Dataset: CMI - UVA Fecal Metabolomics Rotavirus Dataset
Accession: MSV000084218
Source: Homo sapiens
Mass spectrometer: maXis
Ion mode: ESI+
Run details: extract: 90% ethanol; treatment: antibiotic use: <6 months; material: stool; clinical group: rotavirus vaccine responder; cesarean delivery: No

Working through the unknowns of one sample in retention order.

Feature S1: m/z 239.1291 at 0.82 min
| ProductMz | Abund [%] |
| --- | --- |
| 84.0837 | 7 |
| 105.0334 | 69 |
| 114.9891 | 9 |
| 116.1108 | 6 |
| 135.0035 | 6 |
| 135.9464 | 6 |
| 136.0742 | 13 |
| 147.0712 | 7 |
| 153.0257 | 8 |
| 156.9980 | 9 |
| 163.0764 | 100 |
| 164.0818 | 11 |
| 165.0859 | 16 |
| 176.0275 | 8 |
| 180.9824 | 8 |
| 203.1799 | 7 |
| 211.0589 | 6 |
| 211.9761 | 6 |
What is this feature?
Composition C13H19O4+; not identified further. This scan alone may not settle the call. Estimated probability 0.95.
Peak assignments: 105.0334 C7H5O+; 163.0764 C10H11O2+ (loss of C3H8O2)

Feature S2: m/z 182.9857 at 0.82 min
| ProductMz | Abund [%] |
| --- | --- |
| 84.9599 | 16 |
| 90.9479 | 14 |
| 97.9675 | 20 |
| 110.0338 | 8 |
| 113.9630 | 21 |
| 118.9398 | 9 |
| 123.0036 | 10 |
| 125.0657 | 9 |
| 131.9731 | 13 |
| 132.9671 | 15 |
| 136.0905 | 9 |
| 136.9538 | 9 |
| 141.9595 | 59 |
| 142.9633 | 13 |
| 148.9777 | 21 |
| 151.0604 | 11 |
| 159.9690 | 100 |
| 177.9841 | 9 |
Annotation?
Likely inorganic or metal-containing ion. This scan alone may not settle the call. Estimated probability 0.78.

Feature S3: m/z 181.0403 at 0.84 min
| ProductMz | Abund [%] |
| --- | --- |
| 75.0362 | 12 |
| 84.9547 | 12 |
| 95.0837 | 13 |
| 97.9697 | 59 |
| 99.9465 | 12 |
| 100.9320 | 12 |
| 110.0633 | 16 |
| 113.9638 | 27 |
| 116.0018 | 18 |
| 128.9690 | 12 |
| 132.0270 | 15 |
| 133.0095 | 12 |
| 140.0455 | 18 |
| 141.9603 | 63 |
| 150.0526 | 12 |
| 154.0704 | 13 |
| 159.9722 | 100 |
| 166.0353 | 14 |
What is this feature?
Formula: undetermined. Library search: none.

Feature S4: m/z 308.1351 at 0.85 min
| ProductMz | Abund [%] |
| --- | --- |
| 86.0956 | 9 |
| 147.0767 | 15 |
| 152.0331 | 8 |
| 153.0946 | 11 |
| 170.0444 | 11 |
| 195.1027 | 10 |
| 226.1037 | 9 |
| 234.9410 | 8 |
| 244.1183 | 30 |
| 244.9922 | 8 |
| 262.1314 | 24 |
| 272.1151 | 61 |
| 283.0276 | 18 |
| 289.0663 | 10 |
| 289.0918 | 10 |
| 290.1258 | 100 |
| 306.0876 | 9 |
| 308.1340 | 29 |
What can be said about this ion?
Best ion formula, uncertain: C12H22NO8+.

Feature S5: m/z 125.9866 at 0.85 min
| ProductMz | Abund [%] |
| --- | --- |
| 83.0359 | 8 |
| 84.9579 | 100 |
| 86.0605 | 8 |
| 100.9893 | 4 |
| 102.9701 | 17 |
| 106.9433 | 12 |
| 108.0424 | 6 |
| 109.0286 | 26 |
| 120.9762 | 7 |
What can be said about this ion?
Probably not a sample metabolite as such: calcium adduct ion, CaC3H4NO2+. Estimated probability 0.65.

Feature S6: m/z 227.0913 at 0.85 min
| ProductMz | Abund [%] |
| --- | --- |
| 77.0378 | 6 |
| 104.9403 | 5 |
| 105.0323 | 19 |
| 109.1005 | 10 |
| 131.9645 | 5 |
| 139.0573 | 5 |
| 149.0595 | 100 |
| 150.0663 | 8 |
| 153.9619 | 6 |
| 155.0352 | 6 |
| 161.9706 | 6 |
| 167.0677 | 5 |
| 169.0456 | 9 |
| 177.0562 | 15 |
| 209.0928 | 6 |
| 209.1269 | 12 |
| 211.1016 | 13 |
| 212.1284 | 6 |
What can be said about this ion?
C11H15O5+; most likely C11H14O5 as [M+H]+. No structure assigned. This scan alone may not settle the call. Estimated probability 0.74.
Peak assignments: 77.0378 C6H5+; 109.1005 C8H13+; 149.0595 C9H9O2+ (loss of C2H6O3)
Candidates for C11H14O5 [M+H]+, with the chance of each: Genipin, COC(=O)C1=COC(O)C2C(CO)=CCC12, p=32%; other, p=68%

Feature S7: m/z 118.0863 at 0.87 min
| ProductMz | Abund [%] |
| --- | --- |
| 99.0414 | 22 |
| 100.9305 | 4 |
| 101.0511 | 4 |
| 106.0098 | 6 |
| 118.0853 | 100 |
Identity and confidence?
Best ion formula, uncertain: C5H12NO2+.

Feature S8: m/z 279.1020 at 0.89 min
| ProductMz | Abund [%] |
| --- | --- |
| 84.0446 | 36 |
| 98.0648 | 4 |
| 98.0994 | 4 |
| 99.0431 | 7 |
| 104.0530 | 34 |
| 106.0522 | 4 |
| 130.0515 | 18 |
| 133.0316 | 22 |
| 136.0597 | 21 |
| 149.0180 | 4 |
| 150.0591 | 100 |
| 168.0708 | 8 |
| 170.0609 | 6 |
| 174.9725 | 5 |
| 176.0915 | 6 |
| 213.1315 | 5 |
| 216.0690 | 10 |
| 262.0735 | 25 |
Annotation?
Likely gamma-Glutamylmethionine, CSCCC(NC(=O)CCC(N)C(=O)O)C(=O)O or a close isomer (C10H18N2O5S, [M+H]+). Likely class: Carboxylic acids and derivatives. Estimated probability 0.78.
Peak assignments: 84.0446 C4H6NO+; 104.0530 C4H10NS+; 133.0316 C5H9O2S+; 136.0597 C4H10NO4+; 150.0591 C5H12NO2S+; 176.0915 C7H14NO4+; 216.0690 C9H14NO3S+ (loss of CH5NO2)
Candidates for C10H18N2O5S [M+H]+, with the chance of each: gamma-Glutamylmethionine, CSCCC(NC(=O)CCC(N)C(=O)O)C(=O)O, p=42%; other, p=58%

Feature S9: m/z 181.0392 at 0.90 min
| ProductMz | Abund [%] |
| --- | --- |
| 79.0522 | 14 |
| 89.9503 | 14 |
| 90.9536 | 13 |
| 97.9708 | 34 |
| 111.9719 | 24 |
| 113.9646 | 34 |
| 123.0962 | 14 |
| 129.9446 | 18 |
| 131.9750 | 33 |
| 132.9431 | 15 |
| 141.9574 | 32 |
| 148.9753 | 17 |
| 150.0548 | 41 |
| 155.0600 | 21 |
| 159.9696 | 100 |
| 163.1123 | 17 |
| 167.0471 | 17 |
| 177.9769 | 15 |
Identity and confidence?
Likely inorganic or metal-containing ion. This scan alone may not settle the call. Estimated probability 0.78.

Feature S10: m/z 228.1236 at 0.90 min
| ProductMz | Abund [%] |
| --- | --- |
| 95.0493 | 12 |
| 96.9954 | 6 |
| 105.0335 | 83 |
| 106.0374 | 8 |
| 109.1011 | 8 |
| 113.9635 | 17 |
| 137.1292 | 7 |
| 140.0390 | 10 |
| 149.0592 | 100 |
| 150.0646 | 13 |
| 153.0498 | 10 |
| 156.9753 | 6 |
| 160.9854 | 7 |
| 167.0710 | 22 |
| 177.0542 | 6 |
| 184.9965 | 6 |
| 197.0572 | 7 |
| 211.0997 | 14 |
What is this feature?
C11H18NO4+; most likely C11H14O4 as [M+NH4]+. No structure assigned. Likely class: Benzene and substituted derivatives. Estimated probability 0.75.
Peak assignments: 95.0493 C6H7O+; 105.0335 C7H5O+; 109.1011 C8H13+; 149.0592 C9H9O2+ (loss of C2H9NO2); 167.0710 C9H11O3+ (loss of C2H7NO)
Candidates for C11H14O4 [M+NH4]+, with the chance of each: 2-(2-Hydroxyethoxy)ethyl benzoate, O=C(OCCOCCO)c1ccccc1, p=38%; 2-(methoxymethoxy)ethyl benzoate, COCOCCOC(=O)c1ccccc1, p=6%; 2-(1-hydroxyethoxy)ethyl benzoate, CC(O)OCCOC(=O)c1ccccc1, p=4%; other, p=52%

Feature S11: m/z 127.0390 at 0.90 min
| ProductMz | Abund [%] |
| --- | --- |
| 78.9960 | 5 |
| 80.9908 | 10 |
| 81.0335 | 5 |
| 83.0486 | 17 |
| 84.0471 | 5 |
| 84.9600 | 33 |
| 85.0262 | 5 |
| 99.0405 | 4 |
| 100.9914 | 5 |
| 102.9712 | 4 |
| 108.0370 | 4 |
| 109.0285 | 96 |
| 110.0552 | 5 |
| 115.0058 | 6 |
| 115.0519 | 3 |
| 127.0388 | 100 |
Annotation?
Composition C6H7O3+; not identified further. This scan alone may not settle the call. Estimated probability 0.97.
Peak assignments: 81.0335 C5H5O+ (loss of CH2O2); 83.0486 C5H7O+ (loss of CO2); 109.0285 C6H5O2+ (loss of H2O); 127.0388 precursor

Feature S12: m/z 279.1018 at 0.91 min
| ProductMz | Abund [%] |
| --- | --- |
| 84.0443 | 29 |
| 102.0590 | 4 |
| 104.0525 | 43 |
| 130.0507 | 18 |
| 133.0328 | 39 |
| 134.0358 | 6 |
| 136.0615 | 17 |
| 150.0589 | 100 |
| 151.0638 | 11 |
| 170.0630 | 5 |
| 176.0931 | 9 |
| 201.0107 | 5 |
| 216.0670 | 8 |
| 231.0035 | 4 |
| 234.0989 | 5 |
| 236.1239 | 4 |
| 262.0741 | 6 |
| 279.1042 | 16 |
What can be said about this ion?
[M+H]+ of C10H18N2O5S; a weak lead is gamma-Glutamylmethionine, CSCCC(NC(=O)CCC(N)C(=O)O)C(=O)O or something close to it. Likely class: Carboxylic acids and derivatives. This scan alone may not settle the call. Estimated probability 0.69.
Peak assignments: 84.0443 C4H6NO+; 104.0525 C4H10NS+; 130.0507 C5H8NO3+; 133.0328 C5H9O2S+; 136.0615 C4H10NO4+; 150.0589 C5H12NO2S+; 170.0630 C8H12NOS+; 262.0741 C10H16NO5S+ (loss of NH3); 279.1042 precursor
Candidates for C10H18N2O5S [M+H]+, with the chance of each: gamma-Glutamylmethionine, CSCCC(NC(=O)CCC(N)C(=O)O)C(=O)O, p=42%; other, p=58%

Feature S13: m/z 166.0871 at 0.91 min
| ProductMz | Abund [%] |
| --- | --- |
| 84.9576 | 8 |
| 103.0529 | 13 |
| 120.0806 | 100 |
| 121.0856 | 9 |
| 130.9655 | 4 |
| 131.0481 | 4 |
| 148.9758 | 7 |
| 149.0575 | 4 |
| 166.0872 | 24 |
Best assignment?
C9H12NO2+; most likely C9H11NO2 as [M+H]+. No structure assigned. This scan alone may not settle the call. Estimated probability 0.84.
Peak assignments: 120.0806 C8H10N+ (loss of CH2O2); 166.0872 precursor
Candidates, with the chance of each: Phenylalanine, NC(Cc1ccccc1)C(=O)O as [M+H]+, p=18%; Cinnamic acid, O=C(O)C=Cc1ccccc1 as [M+NH4]+, p=12%; other, p=70%

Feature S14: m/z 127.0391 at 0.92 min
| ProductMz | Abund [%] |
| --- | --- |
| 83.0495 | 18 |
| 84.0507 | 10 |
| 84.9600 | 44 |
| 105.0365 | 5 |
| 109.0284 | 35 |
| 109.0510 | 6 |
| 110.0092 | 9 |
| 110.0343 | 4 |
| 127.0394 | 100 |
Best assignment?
Composition C6H7O3+; not identified further. This scan alone may not settle the call.

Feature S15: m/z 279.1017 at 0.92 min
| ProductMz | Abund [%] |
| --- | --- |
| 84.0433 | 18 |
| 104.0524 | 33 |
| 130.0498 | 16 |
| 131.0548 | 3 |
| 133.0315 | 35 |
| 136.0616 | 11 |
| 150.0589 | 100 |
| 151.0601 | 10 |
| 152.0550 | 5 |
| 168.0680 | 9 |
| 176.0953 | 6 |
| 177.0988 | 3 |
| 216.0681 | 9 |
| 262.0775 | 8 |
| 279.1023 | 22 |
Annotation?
Likely gamma-Glutamylmethionine, CSCCC(NC(=O)CCC(N)C(=O)O)C(=O)O or a close isomer (C10H18N2O5S, [M+H]+). Likely class: Carboxylic acids and derivatives. Estimated probability 0.80.
Peak assignments: 104.0524 C4H10NS+; 130.0498 C5H8NO3+; 133.0315 C5H9O2S+; 150.0589 C5H12NO2S+; 152.0550 C4H10NO5+; 168.0680 C5H14NO3S+; 216.0681 C9H14NO3S+ (loss of CH5NO2); 279.1023 precursor
Candidates for C10H18N2O5S [M+H]+, with the chance of each: gamma-Glutamylmethionine, CSCCC(NC(=O)CCC(N)C(=O)O)C(=O)O, p=44%; other, p=56%

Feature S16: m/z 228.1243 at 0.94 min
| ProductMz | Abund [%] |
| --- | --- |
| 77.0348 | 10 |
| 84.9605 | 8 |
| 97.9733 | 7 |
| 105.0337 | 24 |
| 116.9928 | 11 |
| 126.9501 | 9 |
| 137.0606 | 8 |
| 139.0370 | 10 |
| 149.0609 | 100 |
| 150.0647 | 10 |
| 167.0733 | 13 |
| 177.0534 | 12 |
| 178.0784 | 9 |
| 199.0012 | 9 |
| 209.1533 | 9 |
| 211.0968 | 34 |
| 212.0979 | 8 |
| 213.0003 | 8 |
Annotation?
Composition C11H18NO4+; not identified further. This scan alone may not settle the call.

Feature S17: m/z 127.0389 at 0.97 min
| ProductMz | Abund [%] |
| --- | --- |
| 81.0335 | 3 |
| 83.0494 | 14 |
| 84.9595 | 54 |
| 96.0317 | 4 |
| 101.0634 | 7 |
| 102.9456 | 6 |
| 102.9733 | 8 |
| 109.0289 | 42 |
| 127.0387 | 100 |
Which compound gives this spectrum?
Composition C6H7O3+; not identified further.

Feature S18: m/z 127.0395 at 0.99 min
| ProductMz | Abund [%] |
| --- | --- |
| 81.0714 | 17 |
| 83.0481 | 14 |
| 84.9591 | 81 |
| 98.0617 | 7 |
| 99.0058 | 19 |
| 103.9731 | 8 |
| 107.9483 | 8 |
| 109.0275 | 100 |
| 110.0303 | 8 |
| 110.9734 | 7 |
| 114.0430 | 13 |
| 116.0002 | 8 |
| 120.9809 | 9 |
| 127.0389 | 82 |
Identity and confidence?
Composition C6H7O3+; not identified further. This scan alone may not settle the call.

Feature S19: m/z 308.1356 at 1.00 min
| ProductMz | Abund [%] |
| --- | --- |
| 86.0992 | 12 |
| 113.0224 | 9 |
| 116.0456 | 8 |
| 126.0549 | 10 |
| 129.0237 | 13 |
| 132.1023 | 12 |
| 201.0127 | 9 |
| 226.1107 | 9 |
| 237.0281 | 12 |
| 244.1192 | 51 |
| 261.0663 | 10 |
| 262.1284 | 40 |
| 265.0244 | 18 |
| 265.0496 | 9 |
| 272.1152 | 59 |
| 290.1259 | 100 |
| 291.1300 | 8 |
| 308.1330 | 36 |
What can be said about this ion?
Neutral losses: CH2O2 to 262.1284, CH2O2 + H2O to 244.1192, C6H8O6 to 132.1023. By mass alone: 132.1023 C6H14NO2+, 126.0549 C6H8NO2+. Formula: undetermined. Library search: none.

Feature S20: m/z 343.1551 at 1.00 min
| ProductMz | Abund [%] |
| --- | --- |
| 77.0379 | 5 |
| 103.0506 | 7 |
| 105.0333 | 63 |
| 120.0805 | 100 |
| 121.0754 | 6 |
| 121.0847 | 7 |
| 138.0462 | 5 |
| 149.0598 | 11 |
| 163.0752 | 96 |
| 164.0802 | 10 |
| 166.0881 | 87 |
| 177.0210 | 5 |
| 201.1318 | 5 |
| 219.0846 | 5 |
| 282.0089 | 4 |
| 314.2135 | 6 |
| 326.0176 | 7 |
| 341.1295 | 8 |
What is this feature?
By mass alone: 120.0805 C8H10N+, 103.0506 C3H7N2O2+. Formula: undetermined. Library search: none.

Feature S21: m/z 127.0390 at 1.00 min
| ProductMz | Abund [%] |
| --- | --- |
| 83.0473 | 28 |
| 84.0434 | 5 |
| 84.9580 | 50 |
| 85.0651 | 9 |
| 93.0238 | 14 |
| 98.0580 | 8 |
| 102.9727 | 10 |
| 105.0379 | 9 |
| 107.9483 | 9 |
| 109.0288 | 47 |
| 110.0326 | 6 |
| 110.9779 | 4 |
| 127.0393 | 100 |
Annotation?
Composition C6H7O3+; not identified further. This scan alone may not settle the call.

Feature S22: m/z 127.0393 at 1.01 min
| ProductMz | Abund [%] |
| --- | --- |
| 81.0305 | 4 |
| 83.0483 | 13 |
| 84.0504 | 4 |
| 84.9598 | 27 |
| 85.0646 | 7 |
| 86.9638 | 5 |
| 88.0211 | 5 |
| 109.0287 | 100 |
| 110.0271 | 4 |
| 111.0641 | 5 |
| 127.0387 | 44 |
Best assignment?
Composition C6H7O3+; not identified further. This scan alone may not settle the call. Estimated probability 0.98.
Peak assignments: 83.0483 C5H7O+ (loss of CO2); 109.0287 C6H5O2+ (loss of H2O); 127.0387 precursor

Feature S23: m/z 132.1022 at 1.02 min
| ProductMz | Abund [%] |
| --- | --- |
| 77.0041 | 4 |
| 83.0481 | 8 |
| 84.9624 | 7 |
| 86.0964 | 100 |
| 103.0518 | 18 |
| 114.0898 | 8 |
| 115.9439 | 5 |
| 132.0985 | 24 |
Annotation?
[M+H]+ of C6H13NO2; a weak lead is Leucine, CC(C)CC(N)C(=O)O or something close to it. Likely class: Carboxylic acids and derivatives. Estimated probability 0.59.
Peak assignments: 86.0964 C5H12N+ (loss of CH2O2)
Candidates for C6H13NO2 [M+H]+, with the chance of each: Leucine, CC(C)CC(N)C(=O)O, p=59%; Isoleucine, CCC(C)C(N)C(=O)O, p=5%; other, p=36%

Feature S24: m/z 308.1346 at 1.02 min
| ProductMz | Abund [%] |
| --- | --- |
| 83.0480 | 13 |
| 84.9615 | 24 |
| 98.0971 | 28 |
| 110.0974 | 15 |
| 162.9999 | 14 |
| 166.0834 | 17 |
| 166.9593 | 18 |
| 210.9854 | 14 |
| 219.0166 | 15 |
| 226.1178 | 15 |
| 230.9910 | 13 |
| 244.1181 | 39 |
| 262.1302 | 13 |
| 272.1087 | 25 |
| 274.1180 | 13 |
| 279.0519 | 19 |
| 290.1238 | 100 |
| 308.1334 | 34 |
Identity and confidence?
Neutral losses: H2O to 290.1238, CH2O2 + H2O to 244.1181. Tentative formulas, best first: C12H22NO8+ 0.54. The first would be C12H21NO8 as [M+H]+. Assuming C12H22NO8+: fragment formulas: 290.1238 C12H20NO7+, 244.1181 C11H18NO5+, 110.0974 C7H12N+, 98.0971 C6H12N+. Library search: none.

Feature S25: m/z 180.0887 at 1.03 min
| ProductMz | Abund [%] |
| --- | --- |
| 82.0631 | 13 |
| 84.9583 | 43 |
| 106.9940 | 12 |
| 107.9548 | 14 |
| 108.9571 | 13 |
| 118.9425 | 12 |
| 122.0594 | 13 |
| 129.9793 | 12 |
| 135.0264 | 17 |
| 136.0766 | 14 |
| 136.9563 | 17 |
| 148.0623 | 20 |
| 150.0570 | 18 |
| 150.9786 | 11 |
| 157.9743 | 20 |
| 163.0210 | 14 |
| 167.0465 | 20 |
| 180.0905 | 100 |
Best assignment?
Neutral losses: CH4O to 148.0623. By mass alone: 148.0623 C6H6N5+. Formula: undetermined. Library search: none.
